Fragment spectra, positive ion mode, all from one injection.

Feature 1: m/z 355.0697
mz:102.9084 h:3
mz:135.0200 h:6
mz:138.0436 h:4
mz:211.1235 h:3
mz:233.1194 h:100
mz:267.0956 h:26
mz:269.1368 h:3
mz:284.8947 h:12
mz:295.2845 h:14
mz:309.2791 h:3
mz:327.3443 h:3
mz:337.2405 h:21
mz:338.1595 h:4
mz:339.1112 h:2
Reads as siloxane background ion. A better scan would help confirm this. RT 20.2 min.

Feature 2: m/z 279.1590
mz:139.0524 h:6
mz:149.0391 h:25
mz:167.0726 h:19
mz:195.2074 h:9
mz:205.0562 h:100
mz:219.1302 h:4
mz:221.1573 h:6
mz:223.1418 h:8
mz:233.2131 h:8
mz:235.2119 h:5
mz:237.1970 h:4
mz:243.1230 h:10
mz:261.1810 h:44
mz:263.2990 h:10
The ion is C16H23O4+. A better scan would help confirm this. Some main peaks are unassigned, so the spectrum may be mixed. RT 21.0 min.

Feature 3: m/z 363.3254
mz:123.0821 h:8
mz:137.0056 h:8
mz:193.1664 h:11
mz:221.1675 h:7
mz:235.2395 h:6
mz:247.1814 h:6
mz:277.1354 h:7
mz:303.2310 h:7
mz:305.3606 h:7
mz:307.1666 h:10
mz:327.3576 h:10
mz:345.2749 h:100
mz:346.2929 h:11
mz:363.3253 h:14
Best ion formula, uncertain: C24H43O2+. A better scan would help confirm this. Some main peaks are unassigned, so the spectrum may be mixed. RT 20.6 min.

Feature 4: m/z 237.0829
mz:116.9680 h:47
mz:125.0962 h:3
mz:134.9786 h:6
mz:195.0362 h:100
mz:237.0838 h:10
Reads as calcium adduct ion (CaC8H21O3S+). RT 19.6 min.

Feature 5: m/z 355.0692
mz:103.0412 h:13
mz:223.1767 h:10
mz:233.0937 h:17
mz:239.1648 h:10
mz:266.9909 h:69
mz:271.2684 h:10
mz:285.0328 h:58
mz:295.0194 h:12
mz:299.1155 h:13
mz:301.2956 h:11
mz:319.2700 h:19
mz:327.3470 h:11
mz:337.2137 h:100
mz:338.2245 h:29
Reads as siloxane background ion. A better scan would help confirm this. RT 21.2 min.

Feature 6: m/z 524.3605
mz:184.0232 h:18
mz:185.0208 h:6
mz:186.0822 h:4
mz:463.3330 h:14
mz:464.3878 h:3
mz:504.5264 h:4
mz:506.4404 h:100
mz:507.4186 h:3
Best ion formula, uncertain: C26H53NO7P+. What was isolated is the M+2 isotope of that ion. RT 19.9 min.

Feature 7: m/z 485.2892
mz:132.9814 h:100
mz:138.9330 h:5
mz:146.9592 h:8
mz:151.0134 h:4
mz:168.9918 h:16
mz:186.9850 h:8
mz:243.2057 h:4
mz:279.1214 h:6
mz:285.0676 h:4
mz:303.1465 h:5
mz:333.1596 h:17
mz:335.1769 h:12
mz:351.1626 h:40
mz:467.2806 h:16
The ion is C29H41O6+. A better scan would help confirm this. Some main peaks are unassigned, so the spectrum may be mixed. RT 20.5 min.

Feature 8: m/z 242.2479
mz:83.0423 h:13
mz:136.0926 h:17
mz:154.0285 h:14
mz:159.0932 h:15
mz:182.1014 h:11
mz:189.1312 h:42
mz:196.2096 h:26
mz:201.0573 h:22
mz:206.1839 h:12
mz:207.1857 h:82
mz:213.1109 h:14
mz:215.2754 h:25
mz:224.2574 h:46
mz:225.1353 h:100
Best ion formula, uncertain: C15H32NO+. A better scan would help confirm this. Some main peaks are unassigned, so the spectrum may be mixed. RT 19.6 min.

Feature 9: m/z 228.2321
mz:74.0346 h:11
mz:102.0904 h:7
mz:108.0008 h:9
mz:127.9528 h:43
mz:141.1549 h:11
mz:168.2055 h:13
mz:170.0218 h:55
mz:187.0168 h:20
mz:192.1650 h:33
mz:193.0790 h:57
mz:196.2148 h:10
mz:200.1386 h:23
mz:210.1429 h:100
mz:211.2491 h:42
Best ion formula, uncertain: C14H30NO+. A better scan would help confirm this. Some main peaks are unassigned, so the spectrum may be mixed. RT 19.5 min.

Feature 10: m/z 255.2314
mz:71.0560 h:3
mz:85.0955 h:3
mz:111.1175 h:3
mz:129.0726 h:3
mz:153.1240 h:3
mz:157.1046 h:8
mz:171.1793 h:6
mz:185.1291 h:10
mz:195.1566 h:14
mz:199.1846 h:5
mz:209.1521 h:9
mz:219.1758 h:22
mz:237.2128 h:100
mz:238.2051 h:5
Best ion formula, uncertain: C16H31O2+. A better scan would help confirm this. Some main peaks are unassigned, so the spectrum may be mixed. RT 21.1 min.

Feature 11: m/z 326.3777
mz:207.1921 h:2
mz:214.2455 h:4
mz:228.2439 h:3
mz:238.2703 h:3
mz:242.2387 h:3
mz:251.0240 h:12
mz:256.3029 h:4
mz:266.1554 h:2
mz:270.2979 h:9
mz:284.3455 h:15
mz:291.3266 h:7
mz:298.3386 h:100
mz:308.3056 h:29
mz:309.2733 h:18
Best ion formula, uncertain: C22H48N+. Some main peaks are unassigned, so the spectrum may be mixed. RT 20.1 min.

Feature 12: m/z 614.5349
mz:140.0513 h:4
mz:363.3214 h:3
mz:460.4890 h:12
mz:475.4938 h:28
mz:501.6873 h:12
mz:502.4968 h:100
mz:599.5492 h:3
Reads as inorganic or metal-containing ion. A better scan would help confirm this. RT 20.4 min.

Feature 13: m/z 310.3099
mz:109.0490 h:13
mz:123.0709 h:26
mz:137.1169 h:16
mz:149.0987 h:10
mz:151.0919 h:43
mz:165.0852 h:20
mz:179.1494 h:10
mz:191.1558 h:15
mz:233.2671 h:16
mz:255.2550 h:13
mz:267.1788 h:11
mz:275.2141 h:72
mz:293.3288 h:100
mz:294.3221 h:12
Best ion formula, uncertain: C20H40NO+. Some main peaks are unassigned, so the spectrum may be mixed. RT 20.0 min.

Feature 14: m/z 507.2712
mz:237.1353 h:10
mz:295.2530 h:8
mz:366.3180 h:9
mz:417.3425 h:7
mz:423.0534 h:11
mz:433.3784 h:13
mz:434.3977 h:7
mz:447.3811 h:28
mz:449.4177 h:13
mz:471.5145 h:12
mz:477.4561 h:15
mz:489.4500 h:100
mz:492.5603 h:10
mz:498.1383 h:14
Best ion formula, uncertain: C29H40NaO6+. Another ion of the same compound would help confirm this. RT 20.5 min.

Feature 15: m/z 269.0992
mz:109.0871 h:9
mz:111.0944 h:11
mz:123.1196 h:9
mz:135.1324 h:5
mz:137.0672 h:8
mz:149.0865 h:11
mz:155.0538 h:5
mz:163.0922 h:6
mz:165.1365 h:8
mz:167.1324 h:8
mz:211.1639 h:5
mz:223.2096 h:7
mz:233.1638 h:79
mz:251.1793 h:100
Best ion formula, uncertain: C17H17OS+. A better scan would help confirm this. Some main peaks are unassigned, so the spectrum may be mixed. RT 19.5 min.

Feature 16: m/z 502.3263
mz:104.1067 h:24 ion:C5H14NO+
mz:443.2526 h:100 ion:C21H41NaO6P+ (C3H9N lost)
mz:459.2477 h:12
mz:502.3273 h:9 ion:C24H50NNaO6P+ (precursor)
Probably LPC O-16:1, C24H50NO6P, as [M+Na]+. RT 20.8 min.

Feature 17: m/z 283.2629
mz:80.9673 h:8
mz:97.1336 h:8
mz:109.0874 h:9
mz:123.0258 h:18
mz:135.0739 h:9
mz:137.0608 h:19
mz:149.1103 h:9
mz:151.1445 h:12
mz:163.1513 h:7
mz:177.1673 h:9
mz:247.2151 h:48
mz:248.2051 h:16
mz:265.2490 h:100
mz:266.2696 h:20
Ion C18H35O2+, likely [M+H]+ of C18H34O2; structure open. RT 20.5 min.

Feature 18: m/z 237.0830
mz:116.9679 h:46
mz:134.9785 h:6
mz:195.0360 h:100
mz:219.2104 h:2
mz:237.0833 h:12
Reads as calcium adduct ion (CaC8H21O3S+). RT 20.6 min.

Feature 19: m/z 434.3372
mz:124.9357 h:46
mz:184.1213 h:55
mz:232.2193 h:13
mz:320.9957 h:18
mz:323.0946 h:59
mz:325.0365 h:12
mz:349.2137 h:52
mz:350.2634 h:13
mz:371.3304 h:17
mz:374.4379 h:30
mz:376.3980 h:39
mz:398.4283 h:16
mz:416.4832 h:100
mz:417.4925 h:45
The ion is C23H49NO4P+. A better scan would help confirm this. RT 20.7 min.

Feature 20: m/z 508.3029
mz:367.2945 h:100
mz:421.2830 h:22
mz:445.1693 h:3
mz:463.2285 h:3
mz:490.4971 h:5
The ion is C24H47NO8P+. A better scan would help confirm this. RT 20.4 min.

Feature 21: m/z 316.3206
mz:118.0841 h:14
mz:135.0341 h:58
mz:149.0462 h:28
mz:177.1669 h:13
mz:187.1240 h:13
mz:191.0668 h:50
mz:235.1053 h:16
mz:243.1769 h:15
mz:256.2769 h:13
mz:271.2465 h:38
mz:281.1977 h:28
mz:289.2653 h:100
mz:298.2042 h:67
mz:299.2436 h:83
Best ion formula, uncertain: C19H42NO2+. Some main peaks are unassigned, so the spectrum may be mixed. RT 19.8 min.

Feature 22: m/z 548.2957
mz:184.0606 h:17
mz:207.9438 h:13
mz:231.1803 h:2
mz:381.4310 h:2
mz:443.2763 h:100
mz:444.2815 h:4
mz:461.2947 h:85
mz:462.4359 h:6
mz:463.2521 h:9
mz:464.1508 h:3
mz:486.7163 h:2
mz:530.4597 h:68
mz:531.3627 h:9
The ion is C24H48NNaO9P+. A better scan would help confirm this. RT 20.0 min.

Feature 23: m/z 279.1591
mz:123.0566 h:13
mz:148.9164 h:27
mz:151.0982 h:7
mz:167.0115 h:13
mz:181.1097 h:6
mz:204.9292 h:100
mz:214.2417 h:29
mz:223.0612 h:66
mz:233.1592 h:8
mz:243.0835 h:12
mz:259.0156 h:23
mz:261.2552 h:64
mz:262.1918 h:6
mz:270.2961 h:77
The ion is C16H23O4+. A better scan would help confirm this. Some main peaks are unassigned, so the spectrum may be mixed. RT 19.8 min.

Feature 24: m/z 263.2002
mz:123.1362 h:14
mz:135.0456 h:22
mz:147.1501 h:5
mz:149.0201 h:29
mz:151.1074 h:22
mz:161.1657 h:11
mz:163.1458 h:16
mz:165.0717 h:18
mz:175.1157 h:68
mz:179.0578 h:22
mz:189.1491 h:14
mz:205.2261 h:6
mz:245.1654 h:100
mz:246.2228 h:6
The ion is C17H27O2+. A better scan would help confirm this. Some main peaks are unassigned, so the spectrum may be mixed. RT 19.7 min.

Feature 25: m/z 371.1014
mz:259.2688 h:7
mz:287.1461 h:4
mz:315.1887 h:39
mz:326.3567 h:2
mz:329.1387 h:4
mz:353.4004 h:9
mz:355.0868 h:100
Reads as siloxane background ion. A better scan would help confirm this. RT 20.3 min.

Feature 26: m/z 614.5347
mz:140.1437 h:11
mz:141.1470 h:1
mz:460.4135 h:3
mz:461.4167 h:1
mz:475.4004 h:4 ion:C27H55O6+
mz:476.4035 h:1
mz:501.4157 h:2 ion:C29H57O6+
mz:502.4116 h:8 ion:C28H56NO6+
mz:503.4146 h:1
mz:599.5153 h:1
mz:614.5358 h:100 ion:C36H72NO6+ (precursor)
Best ion formula, uncertain: C36H72NO6+. A better scan would help confirm this. RT 19.5 min.

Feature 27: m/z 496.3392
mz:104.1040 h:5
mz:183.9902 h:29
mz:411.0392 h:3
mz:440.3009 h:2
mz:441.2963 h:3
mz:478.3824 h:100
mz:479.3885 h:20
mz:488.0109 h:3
The ion is C24H51NO7P+. A better scan would help confirm this. Some main peaks are unassigned, so the spectrum may be mixed. RT 20.6 min.

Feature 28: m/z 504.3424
mz:104.1068 h:28 ion:C5H14NO+
mz:445.2688 h:100 ion:C21H43NaO6P+ (C3H9N lost)
mz:504.3425 h:12 ion:C24H52NNaO6P+ (precursor)
Ion C24H52NNaO6P+, likely [M+Na]+ of C24H52NO6P; structure open. Likely class: Glycerophospholipids. RT 21.0 min.

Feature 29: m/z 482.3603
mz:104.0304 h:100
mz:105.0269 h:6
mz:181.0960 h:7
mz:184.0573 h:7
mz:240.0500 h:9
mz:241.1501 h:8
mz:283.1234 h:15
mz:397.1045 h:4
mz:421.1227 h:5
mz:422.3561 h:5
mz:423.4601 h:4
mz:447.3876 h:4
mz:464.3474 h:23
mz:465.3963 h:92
The ion is C24H53NO6P+. A better scan would help confirm this. RT 20.7 min.

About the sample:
Organism: Homo sapiens
Mass spectrometer: LTQ Orbitrap Velos
Preparation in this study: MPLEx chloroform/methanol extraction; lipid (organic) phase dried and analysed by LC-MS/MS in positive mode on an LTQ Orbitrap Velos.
Material: Calu-3 2B4 cells
Time: 0 hours
Method: lipidomics, positive mode
Treatment: MERS-CoV delta16 mutant infection
Data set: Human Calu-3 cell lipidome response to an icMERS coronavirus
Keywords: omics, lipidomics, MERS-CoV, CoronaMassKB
